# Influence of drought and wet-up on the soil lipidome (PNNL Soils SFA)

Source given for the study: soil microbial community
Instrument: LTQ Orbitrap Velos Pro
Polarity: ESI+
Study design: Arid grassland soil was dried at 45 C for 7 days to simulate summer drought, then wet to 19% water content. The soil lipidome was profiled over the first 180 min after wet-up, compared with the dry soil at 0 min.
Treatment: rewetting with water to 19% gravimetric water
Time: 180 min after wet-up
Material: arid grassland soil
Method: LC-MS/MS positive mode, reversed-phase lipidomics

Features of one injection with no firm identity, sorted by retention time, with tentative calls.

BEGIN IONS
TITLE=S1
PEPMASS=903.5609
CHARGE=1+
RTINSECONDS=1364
537.368 19 C33H49N2O4+
538.356 2
581.389 4
607.409 6 C37H55N2O5+
624.564 8
625.383 100 C36H53N2O7+
626.369 4
859.698 3
885.626 100
886.595 5
END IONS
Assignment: Tentative composition C55H75N4O7+. A better scan would help confirm this. Estimated probability 0.73.

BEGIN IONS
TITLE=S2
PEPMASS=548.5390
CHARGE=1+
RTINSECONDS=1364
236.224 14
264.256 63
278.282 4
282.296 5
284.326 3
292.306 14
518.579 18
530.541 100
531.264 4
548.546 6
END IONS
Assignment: Tentative composition C36H70NO2+. A better scan would help confirm this. Some main peaks are unassigned, so the spectrum may be mixed.

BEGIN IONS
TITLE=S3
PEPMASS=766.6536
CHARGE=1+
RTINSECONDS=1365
456.398 19
474.456 22
482.455 29 C30H60NO3+
484.479 27
500.465 66 C30H62NO4+
502.499 81 C34H64NO+
514.492 14
528.527 100 C37H68O+•
631.563 78 C41H75O4+ loss of C5H13NO3
748.794 43
END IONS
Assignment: Tentatively the lipid HexCer 40:1;O2 (C46H89NO8, [M+H-H2O]+). Estimated probability 0.56.

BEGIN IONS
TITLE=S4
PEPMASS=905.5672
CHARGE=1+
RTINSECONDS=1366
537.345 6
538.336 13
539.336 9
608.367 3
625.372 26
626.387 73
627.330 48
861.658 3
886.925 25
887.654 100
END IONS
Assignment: Tentative composition C55H75N4O7+. The selected precursor is its M+2 isotope peak. Estimated probability 0.71.

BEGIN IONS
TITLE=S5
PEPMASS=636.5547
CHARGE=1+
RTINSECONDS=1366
262.252 19 C18H32N+
264.267 19 C18H34N+
280.263 19 C18H34NO+
282.278 35 C18H36NO+
300.289 20 C18H38NO2+
324.325 23 C21H42NO+
337.273 18 C21H37O3+
339.288 22 C21H39O3+
604.565 35
618.580 100
END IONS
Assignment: Composition C39H74NO5+; not identified further. Likely class: Glycerolipids. Estimated probability 0.99.

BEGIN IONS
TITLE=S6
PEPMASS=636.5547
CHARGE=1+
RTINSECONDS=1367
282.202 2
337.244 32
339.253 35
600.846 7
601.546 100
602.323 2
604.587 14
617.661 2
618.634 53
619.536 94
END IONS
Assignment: Composition C39H74NO5+; not identified further. A better scan would help confirm this.

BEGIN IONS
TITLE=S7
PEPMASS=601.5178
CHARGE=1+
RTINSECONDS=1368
95.085 21 C7H11+
97.101 7 C7H13+
109.101 15 C8H13+
121.101 11 C9H13+
123.117 11 C9H15+
135.117 11 C10H15+
263.237 14 C18H31O+
527.481 10 C36H63O2+ loss of C3H6O2
545.492 14 C36H65O3+ loss of C3H4O
601.518 100 precursor
END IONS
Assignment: C39H69O4+; most likely C39H70O5 as [M+H-H2O]+. No structure assigned. Estimated probability 0.85.

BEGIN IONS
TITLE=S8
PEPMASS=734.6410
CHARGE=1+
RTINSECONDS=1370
104.107 17 C5H14NO+
125.000 1
166.062 1
184.073 25 C5H15NO4P+
478.364 1
593.549 1
734.641 100 precursor
END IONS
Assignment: Tentatively the lipid PC O-34:0 (C42H88NO6P, [M+H]+). Estimated probability 0.57.

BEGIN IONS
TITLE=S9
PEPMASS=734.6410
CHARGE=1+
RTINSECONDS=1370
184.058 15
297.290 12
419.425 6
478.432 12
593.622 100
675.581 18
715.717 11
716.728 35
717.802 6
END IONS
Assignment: Tentative composition C42H89NO6P+. A better scan would help confirm this.

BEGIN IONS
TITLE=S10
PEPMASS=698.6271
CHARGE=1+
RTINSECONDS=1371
261.221 17 C18H29O+
278.247 54 C18H32NO+
279.231 12 C18H31O2+
296.258 41 C18H34NO2+
314.268 16 C18H36NO3+
384.383 14 C24H50NO2+
644.596 12 C42H78NO3+ loss of 3 H2O
662.606 68 C42H80NO4+ loss of 2 H2O
680.615 100 C42H82NO5+ loss of H2O
698.622 12 precursor
END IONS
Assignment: C42H84NO6+; most likely C42H83NO6 as [M+H]+. No structure assigned. Estimated probability 0.99.

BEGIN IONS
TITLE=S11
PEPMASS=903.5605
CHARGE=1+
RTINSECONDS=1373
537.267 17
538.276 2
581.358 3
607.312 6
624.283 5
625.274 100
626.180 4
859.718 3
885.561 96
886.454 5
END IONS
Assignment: Tentative composition C55H75N4O7+. A better scan would help confirm this.

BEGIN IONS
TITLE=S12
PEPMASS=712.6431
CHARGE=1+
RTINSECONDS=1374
144.102 1
162.112 1
442.352 1
460.399 4 C26H54NO5+
474.415 3 C27H56NO5+
488.430 44 C28H58NO5+
489.433 3
502.446 1
712.643 100 precursor
END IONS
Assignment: Tentative composition C43H86NO6+. Estimated probability 0.52.

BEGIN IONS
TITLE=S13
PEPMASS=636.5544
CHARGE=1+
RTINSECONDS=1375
109.101 16 C8H13+
115.086 16
264.269 16 C18H34N+
265.252 14 C18H33O+
282.278 24 C18H36NO+
337.273 48 C21H37O3+
339.289 46 C21H39O3+
601.520 16 C39H69O4+ loss of H2O + NH3
604.567 28
618.578 100
END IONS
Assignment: Composition C39H74NO5+; not identified further. Estimated probability 0.99.

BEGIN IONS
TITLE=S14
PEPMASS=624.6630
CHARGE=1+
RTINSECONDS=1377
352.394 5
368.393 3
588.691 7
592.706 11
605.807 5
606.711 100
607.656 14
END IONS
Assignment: Reads as inorganic or metal-containing ion. A better scan would help confirm this. Estimated probability 0.78.

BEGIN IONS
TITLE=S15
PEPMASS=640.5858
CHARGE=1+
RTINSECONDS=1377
262.252 66 C18H32N+
263.236 18 C18H31O+
280.263 68 C18H34NO+
296.330 26 C20H42N+
298.273 38 C18H36NO2+
482.492 32 C31H64NO2+ loss of C8H14O3
566.586 22 C37H76NO2+ loss of C2H2O3
580.601 18
604.564 30 C39H74NO3+ loss of 2 H2O
622.576 100 C39H76NO4+ loss of H2O
END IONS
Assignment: Tentatively the lipid Cer 39:1;O4 (C39H77NO5, [M+H]+). Estimated probability 0.58.

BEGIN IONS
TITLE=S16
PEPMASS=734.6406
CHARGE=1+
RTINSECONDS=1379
104.107 15 C5H14NO+
125.000 1
184.073 22 C5H15NO4P+
478.365 1
593.549 2
647.558 1
734.641 100 precursor
END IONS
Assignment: Tentatively the lipid PC O-34:0 (C42H88NO6P, [M+H]+). Estimated probability 0.57.

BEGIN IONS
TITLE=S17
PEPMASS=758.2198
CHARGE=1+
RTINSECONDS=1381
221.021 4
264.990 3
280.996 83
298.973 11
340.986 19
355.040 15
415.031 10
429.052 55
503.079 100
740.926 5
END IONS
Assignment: Reads as siloxane background ion. A better scan would help confirm this. Estimated probability 0.93.

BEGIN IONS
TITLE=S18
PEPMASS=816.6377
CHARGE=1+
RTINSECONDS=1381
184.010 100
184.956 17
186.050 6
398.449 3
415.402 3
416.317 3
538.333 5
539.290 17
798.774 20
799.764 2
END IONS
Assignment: Tentative composition C46H89NO8P+. The selected precursor is its M+2 isotope peak.

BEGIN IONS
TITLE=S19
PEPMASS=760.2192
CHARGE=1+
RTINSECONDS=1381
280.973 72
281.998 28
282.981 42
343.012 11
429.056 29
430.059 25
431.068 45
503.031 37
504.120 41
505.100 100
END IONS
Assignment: Reads as siloxane background ion. A better scan would help confirm this. Estimated probability 0.93.

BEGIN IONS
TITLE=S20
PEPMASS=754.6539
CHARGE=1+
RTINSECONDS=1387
236.157 3
456.489 22
474.498 29
484.517 3
488.488 5
498.533 20
502.521 8
516.487 100 C35H64O2+•
517.441 8
736.779 4
END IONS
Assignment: Composition C45H88NO7+; not identified further. A better scan would help confirm this. Estimated probability 0.98.

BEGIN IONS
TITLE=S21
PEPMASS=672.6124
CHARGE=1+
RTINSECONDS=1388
95.085 6 C7H11+
252.268 15 C17H34N+
264.268 44 C18H34N+
265.252 21 C18H33O+
282.278 100 C18H36NO+
300.289 37 C18H38NO2+
340.283 5 C20H38NO3+
618.581 23 C40H76NO3+ loss of 3 H2O
636.591 41 C40H78NO4+ loss of 2 H2O
654.601 53 C40H80NO5+ loss of H2O
END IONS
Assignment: Tentatively the lipid Cer 40:0;O5 (C40H81NO6, [M+H]+). Estimated probability 0.68.

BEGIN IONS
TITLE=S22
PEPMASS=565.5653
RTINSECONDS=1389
267.267 15 C18H35O+
281.294 43 C18H37N2+
282.279 100 C18H36NO+
299.305 79 C18H39N2O+
309.326 41 C20H41N2+
310.310 100 C20H40NO+
327.336 78 C20H43N2O+
536.575 5
547.556 3
565.570 36 precursor
END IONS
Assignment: Likely N-[2-(hexadecanoylamino)ethyl]octadecanamide, CCCCCCCCCCCCCCCCCC(=O)NCCNC(=O)CCCCCCCCCCCCCCC or a close isomer (C36H72N2O2, [M+H]+). Estimated probability 0.73.
Possible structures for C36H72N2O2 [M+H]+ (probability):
N-[2-(hexadecanoylamino)ethyl]octadecanamide, CCCCCCCCCCCCCCCCCC(=O)NCCNC(=O)CCCCCCCCCCCCCCC (73%)
other (27%)

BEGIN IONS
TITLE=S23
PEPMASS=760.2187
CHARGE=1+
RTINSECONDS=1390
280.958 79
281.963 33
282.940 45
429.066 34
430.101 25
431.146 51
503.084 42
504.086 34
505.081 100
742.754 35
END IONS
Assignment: Reads as siloxane background ion. A better scan would help confirm this. Estimated probability 0.93.

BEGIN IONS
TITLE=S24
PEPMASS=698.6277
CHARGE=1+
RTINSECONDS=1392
261.221 10 C18H29O+
278.247 26 C18H32NO+
279.231 6 C18H31O2+
296.258 22 C18H34NO2+
314.268 10 C18H36NO3+
384.383 8 C24H50NO2+
644.597 6 C42H78NO3+ loss of 3 H2O
662.607 41 C42H80NO4+ loss of 2 H2O
680.617 100 C42H82NO5+ loss of H2O
698.621 6 precursor
END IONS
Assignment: C42H84NO6+; most likely C42H83NO6 as [M+H]+. No structure assigned. Estimated probability 0.99.

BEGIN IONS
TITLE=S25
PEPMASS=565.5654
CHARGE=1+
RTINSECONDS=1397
95.085 1
281.295 29 C18H37N2+
282.279 100 C18H36NO+
299.305 49 C18H39N2O+
309.326 29 C20H41N2+
310.310 100 C20H40NO+
327.336 47 C20H43N2O+
536.574 2
547.557 2
565.570 9 precursor
END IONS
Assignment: Likely N-[2-(hexadecanoylamino)ethyl]octadecanamide, CCCCCCCCCCCCCCCCCC(=O)NCCNC(=O)CCCCCCCCCCCCCCC or a close isomer (C36H72N2O2, [M+H]+). Estimated probability 0.73.
Possible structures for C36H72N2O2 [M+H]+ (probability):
N-[2-(hexadecanoylamino)ethyl]octadecanamide, CCCCCCCCCCCCCCCCCC(=O)NCCNC(=O)CCCCCCCCCCCCCCC (73%)
other (27%)

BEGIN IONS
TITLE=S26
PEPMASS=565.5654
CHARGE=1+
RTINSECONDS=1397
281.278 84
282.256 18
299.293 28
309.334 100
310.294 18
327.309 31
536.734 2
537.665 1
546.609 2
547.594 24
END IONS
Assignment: Composition C36H73N2O2+; not identified further. A better scan would help confirm this. Some main peaks are unassigned, so the spectrum may be mixed.

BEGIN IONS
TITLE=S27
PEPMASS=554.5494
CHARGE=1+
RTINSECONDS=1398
284.258 41 C17H34NO2+
312.289 100 C19H38NO2+
316.320 13 C19H42NO2+
340.320 5 C21H42NO2+
344.351 6 C21H46NO2+
536.539 33 C35H70NO2+ loss of H2O
END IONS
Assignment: Tentatively the lipid Cer 35:0;O2 (C35H71NO3, [M+H]+). Estimated probability 0.66.

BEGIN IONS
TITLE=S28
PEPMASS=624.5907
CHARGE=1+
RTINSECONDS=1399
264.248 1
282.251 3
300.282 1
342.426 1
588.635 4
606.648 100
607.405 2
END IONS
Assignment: Tentative composition C39H78NO4+. Some main peaks are unassigned, so the spectrum may be mixed.

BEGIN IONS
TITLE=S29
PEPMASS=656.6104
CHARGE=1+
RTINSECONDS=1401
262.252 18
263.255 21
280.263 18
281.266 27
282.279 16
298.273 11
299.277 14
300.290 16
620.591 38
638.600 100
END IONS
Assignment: Losses from the precursor: H2O to 638.600, 2 H2O to 620.591.

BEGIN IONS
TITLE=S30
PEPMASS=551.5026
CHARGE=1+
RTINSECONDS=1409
95.085 35 C7H11+
97.101 12 C7H13+
109.101 27 C8H13+
111.116 6 C8H15+
123.117 17 C9H15+
137.132 8 C10H17+
151.148 4 C11H19+
221.226 5 C16H29+
239.237 22 C16H31O+
551.503 100 precursor
END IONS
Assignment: Composition C35H67O4+; not identified further. Estimated probability 1.00.

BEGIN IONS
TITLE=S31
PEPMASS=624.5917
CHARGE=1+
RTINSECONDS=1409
264.268 21 C18H34N+
265.252 12 C18H33O+
268.263 14 C17H34NO+
282.279 35 C18H36NO+
286.273 9 C17H36NO2+
300.289 20 C18H38NO2+
312.325 11 C20H42NO+
352.361 12
588.573 9
606.584 100
END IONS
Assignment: Composition C39H78NO4+; not identified further. Estimated probability 1.00.

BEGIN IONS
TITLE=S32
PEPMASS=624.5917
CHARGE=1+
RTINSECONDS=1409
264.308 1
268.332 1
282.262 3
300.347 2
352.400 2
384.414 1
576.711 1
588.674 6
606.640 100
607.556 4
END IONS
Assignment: Tentative composition C39H78NO4+.

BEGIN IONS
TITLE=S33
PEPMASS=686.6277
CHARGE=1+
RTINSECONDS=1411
252.268 16 C17H34N+
264.268 44 C18H34N+
265.253 22 C18H33O+
282.279 100 C18H36NO+
283.282 12
300.289 38 C18H38NO2+
632.596 20 C41H78NO3+ loss of 3 H2O
650.608 37 C41H80NO4+ loss of 2 H2O
668.618 46 C41H82NO5+ loss of H2O
669.622 15
END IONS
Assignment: Tentatively the lipid Cer 41:0;O5 (C41H83NO6, [M+H]+). Estimated probability 0.78.

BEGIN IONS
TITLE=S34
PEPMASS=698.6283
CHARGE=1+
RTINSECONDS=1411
262.253 45 C18H32N+
263.237 12 C18H31O+
278.248 16 C18H32NO+
280.263 51 C18H34NO+
296.258 13 C18H34NO2+
298.274 24 C18H36NO2+
644.597 20 C42H78NO3+ loss of 3 H2O
662.607 49 C42H80NO4+ loss of 2 H2O
680.617 100 C42H82NO5+ loss of H2O
698.638 15
END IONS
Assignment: C42H84NO6+; most likely C42H83NO6 as [M+H]+. No structure assigned. Estimated probability 0.99.
